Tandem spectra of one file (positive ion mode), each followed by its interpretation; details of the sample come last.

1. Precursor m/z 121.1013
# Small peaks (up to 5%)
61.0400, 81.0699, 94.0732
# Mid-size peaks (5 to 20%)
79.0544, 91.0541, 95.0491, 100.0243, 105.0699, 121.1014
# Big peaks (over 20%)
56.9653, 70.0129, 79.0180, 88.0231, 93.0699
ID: Ion formula C9H13+; adduct and structure open. This scan alone may not settle the call. Some main peaks are unassigned, so the spectrum may be mixed. Observed at 157 s.

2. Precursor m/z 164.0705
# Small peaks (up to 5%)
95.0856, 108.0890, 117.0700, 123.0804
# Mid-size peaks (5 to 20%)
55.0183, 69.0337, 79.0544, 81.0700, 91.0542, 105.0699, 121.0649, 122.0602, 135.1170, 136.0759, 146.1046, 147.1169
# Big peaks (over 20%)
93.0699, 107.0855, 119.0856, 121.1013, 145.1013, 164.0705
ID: Ion formula C9H10NO2+; adduct and structure open. Observed at 154 s.

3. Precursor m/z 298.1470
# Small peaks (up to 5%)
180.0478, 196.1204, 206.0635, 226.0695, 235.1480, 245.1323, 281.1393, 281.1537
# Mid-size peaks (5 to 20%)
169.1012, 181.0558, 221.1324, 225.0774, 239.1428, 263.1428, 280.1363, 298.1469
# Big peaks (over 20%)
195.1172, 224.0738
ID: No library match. Candidate ion formulas, none certain: C15H24NO3S+, score 0.71. If right, neutral C15H23NO3S, [M+H]+. If C15H24NO3S+: fragment formulas: 280.1363 C15H22NO2S+, 224.0738 C11H14NO2S+, 195.1172 C15H15+, 169.1012 C13H13+. Neutral losses: H2O to 280.1363. Observed at 157 s.

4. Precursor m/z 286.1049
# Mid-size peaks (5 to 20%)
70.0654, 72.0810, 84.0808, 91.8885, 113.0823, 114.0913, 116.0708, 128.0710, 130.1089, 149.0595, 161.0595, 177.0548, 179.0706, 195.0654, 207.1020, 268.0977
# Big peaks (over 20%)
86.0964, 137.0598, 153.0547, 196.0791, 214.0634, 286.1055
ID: Ion formula C11H21KNO5+; adduct and structure open. Likely class: Carboxylic acids and derivatives. This ion alone may not settle the call. Estimated probability 0.92. Observed at 151 s.
Fragment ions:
m/z 70.0654 C4H8N+
m/z 72.0810 C4H10N+
m/z 84.0808 C5H10N+
m/z 86.0964 C5H12N+
m/z 114.0913 C6H12NO+
m/z 116.0708 C5H10NO2+
m/z 128.0710 C6H10NO2+
m/z 137.0598 C8H9O2+
m/z 149.0595 C9H9O2+
m/z 153.0547 C8H9O3+
m/z 161.0595 C10H9O2+
m/z 179.0706 C10H11O3+
m/z 214.0634 C11H13KNO+
m/z 286.1055 precursor

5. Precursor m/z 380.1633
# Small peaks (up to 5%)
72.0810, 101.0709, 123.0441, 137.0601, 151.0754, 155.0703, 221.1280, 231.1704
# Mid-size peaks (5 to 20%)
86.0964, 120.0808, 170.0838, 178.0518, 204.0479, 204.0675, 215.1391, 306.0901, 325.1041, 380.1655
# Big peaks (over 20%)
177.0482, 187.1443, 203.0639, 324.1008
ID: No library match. Candidate ion formulas, none certain: C18H26N3O4S+, score 0.69. If right, neutral C18H25N3O4S, [M+H]+. If C18H26N3O4S+: fragments: 324.1008 C14H18N3O4S+, 306.0901 C14H16N3O3S+, 221.1280 C12H17N2O2+, 215.1391 C10H19N2O3+, 204.0479 C11H10NOS+, 203.0639 C11H11N2S+, 187.1443 C9H19N2O2+, 177.0482 C9H9N2S+, 155.0703 C8H11O3+, 151.0754 C9H11O2+, 137.0601 C8H9O2+, 123.0441 C7H7O2+, 120.0808 C8H10N+, 101.0709 C4H9N2O+, 86.0964 C5H12N+, 72.0810 C4H10N+. Neutral losses: C4H8 to 324.1008. Observed at 159 s.

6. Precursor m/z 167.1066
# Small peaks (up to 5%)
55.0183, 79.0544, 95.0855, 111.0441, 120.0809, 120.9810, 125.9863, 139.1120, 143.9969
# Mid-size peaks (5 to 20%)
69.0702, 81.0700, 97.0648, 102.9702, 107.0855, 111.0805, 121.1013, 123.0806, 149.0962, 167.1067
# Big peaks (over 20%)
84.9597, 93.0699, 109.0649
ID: Ion C10H15O2+, likely [M+H]+ of C10H14O2; structure open. Some main peaks are unassigned, so the spectrum may be mixed. Observed at 157 s.

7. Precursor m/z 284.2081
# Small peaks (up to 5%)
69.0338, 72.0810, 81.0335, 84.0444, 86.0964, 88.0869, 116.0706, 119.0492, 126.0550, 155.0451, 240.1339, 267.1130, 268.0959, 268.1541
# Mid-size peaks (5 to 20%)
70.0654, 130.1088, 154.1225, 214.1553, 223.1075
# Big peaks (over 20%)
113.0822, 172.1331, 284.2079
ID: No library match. Candidate ion formulas, none certain: C13H26N5O2+, score 0.28. Fragments with one fitting formula: 113.0822 C4H9N4+, 88.0869 C3H10N3+, 86.0964 C5H12N+, 84.0444 C4H6NO+, 81.0335 C5H5O+, 72.0810 C4H10N+, 70.0654 C4H8N+, 69.0338 C4H5O+. Observed at 161 s.

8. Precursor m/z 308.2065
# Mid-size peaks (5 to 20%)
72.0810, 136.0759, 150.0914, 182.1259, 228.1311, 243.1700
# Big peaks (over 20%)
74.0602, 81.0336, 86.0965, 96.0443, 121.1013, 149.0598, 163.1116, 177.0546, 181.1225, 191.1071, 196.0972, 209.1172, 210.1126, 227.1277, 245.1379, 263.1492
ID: Ion formula probably C14H30NO6+. Estimated probability 0.80. Observed at 156 s.
Fragment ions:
m/z 72.0810 C4H10N+
m/z 74.0602 C3H8NO+
m/z 81.0336 C5H5O+
m/z 86.0965 C5H12N+
m/z 96.0443 C5H6NO+
m/z 121.1013 C9H13+
m/z 136.0759 C8H10NO+
m/z 149.0598 C9H9O2+
m/z 150.0914 C9H12NO+
m/z 163.1116 C11H15O+
m/z 181.1225 C11H17O2+
m/z 191.1071 C12H15O2+
m/z 209.1172 C12H17O3+
m/z 210.1126 C11H16NO3+
m/z 227.1277 C12H19O4+
m/z 245.1379 C12H21O5+
m/z 263.1492 C12H23O6+

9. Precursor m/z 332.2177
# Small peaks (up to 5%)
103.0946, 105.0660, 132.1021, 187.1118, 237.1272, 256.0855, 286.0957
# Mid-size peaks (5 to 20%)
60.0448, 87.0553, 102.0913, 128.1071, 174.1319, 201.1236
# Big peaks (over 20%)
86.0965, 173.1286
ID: [M+H]+ of C15H29N3O5; a weak lead is Ser-Ile-Leu, CCC(C)C(NC(=O)C(N)CO)C(=O)NC(CC(C)C)C(=O)O or something close to it. Likely class: Carboxylic acids and derivatives. Estimated probability 0.51. Observed at 151 s.
Ranked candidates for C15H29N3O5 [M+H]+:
Ser-Ile-Ile, CCC(C)C(NC(=O)C(NC(=O)C(N)CO)C(C)CC)C(=O)O (0.16)
Ser-Ile-Leu, CCC(C)C(NC(=O)C(N)CO)C(=O)NC(CC(C)C)C(=O)O (0.10)
Ser-Leu-Leu, CC(C)CC(NC(=O)C(CC(C)C)NC(=O)C(N)CO)C(=O)O (0.04)
Ser-Leu-Ile, CCC(C)C(NC(=O)C(CC(C)C)NC(=O)C(N)CO)C(=O)O (0.04)
not listed (0.66)
Fragment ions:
m/z 60.0448 C2H6NO+
m/z 86.0965 C5H12N+
m/z 87.0553 C3H7N2O+
m/z 102.0913 C5H12NO+
m/z 128.1071 C7H14NO+
m/z 173.1286 C8H17N2O2+
m/z 201.1236 C9H17N2O3+

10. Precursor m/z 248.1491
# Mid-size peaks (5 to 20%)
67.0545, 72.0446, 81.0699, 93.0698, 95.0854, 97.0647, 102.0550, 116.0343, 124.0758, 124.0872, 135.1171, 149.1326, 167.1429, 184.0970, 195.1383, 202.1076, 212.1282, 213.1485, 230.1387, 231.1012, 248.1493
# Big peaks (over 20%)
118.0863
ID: Likely CCOC(=O)CCNC(=O)C(O)C(C)(C)CO (C11H21NO5, [M+H]+). Likely class: Carboxylic acids and derivatives. Estimated probability 0.71. Observed at 160 s.
Ranked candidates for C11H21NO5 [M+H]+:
CCOC(=O)CCNC(=O)C(O)C(C)(C)CO (0.71)
not listed (0.29)
Fragment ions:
m/z 67.0545 C5H7+
m/z 72.0446 C3H6NO+
m/z 81.0699 C6H9+
m/z 93.0698 C7H9+
m/z 95.0854 C7H11+
m/z 97.0647 C6H9O+
m/z 102.0550 C4H8NO2+
m/z 116.0343 C4H6NO3+
m/z 118.0863 C5H12NO2+ (*NCCC(=O)OCC)
m/z 124.0758 C7H10NO+
m/z 135.1171 C10H15+
m/z 184.0970 C9H14NO3+
m/z 202.1076 C9H16NO4+
m/z 212.1282 C11H18NO3+
m/z 230.1387 C11H20NO4+
m/z 248.1493 precursor

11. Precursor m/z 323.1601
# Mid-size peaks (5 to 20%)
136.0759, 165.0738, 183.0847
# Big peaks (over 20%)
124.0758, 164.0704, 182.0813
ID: Ion formula probably C16H23N2O5+. Estimated probability 0.51. Observed at 161 s.
Fragment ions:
m/z 124.0758 C7H10NO+
m/z 136.0759 C8H10NO+
m/z 164.0704 C9H10NO2+
m/z 182.0813 C9H12NO3+

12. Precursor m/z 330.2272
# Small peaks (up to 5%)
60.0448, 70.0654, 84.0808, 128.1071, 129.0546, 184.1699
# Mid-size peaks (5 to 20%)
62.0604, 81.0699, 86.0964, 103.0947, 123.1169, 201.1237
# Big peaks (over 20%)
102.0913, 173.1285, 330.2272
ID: Ion C17H32NO5+, likely [M+H]+ of C17H31NO5; structure open. Estimated probability 0.81. Observed at 154 s.
Ranked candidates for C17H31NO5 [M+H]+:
CCOC(=O)CCC(=O)OC1CC(C)(C)N(CCO)C(C)(C)C1 (in silico) (0.19)
CCOC(=O)CCC(=O)OC(C)N1C(C)(C)CC(O)CC1(C)C (0.06)
not listed (0.75)
Fragment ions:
m/z 62.0604 C2H8NO+
m/z 81.0699 C6H9+
m/z 86.0964 C5H12N+
m/z 102.0913 C5H12NO+
m/z 123.1169 C9H15+
m/z 128.1071 C7H14NO+
m/z 330.2272 precursor

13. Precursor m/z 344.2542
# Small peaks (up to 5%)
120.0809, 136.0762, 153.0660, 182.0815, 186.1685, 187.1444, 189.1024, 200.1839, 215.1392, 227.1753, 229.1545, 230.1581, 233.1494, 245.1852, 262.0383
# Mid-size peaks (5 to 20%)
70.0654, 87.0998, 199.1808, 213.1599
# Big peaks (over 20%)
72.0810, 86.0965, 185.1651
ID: [M+H]+ of C17H33N3O4; a weak lead is Val-Leu-Ile, CCC(C)C(NC(=O)C(CC(C)C)NC(=O)C(N)C(C)C)C(=O)O or something close to it. Likely class: Polypeptides. Estimated probability 0.51. Observed at 158 s.
Ranked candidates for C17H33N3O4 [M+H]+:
Val-Ile-Ile, CCC(C)C(NC(=O)C(NC(=O)C(N)C(C)C)C(C)CC)C(=O)O (0.06)
Val-Ile-Leu, CCC(C)C(NC(=O)C(N)C(C)C)C(=O)NC(CC(C)C)C(=O)O (0.04)
Val-Leu-Ile, CCC(C)C(NC(=O)C(CC(C)C)NC(=O)C(N)C(C)C)C(=O)O (0.03)
not listed (0.87)
Fragment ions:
m/z 70.0654 C4H8N+
m/z 72.0810 C4H10N+
m/z 86.0965 C5H12N+
m/z 136.0762 C8H10NO+
m/z 185.1651 C10H21N2O+
m/z 199.1808 C11H23N2O+
m/z 213.1599 C11H21N2O2+
m/z 227.1753 C12H23N2O2+

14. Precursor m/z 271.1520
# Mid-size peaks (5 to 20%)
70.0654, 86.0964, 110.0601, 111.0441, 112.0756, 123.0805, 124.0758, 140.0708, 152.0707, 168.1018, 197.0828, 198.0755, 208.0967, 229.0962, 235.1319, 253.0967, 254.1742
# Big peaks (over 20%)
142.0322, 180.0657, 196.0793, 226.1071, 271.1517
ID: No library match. Formula: undetermined. Neutral losses: 2 H2O to 235.1319. Fragments with one fitting formula: 124.0758 C7H10NO+, 112.0756 C6H10NO+, 110.0601 C6H8NO+, 86.0964 C5H12N+, 70.0654 C4H8N+. Observed at 161 s.

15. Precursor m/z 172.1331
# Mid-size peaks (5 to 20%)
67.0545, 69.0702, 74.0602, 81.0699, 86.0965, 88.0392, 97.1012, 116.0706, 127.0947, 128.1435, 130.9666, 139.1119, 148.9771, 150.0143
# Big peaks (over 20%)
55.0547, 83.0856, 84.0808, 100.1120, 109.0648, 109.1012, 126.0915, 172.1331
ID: Ion formula probably C9H18NO2+. Estimated probability 0.78. Observed at 152 s.
Fragment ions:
m/z 55.0547 C4H7+
m/z 67.0545 C5H7+
m/z 69.0702 C5H9+
m/z 74.0602 C3H8NO+
m/z 81.0699 C6H9+
m/z 83.0856 C6H11+
m/z 84.0808 C5H10N+
m/z 86.0965 C5H12N+
m/z 88.0392 C3H6NO2+
m/z 97.1012 C7H13+
m/z 100.1120 C6H14N+
m/z 109.0648 C7H9O+
m/z 109.1012 C8H13+
m/z 116.0706 C5H10NO2+
m/z 126.0915 C7H12NO+
m/z 128.1435 C8H18N+
m/z 172.1331 precursor

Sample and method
Organism or sample type: Homo sapiens
MS platform: Q Exactive
Sample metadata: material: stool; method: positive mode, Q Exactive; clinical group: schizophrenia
Project: Schizophrenia and aging study
Keywords: Metabolomics, Stool, LC/MS
MassIVE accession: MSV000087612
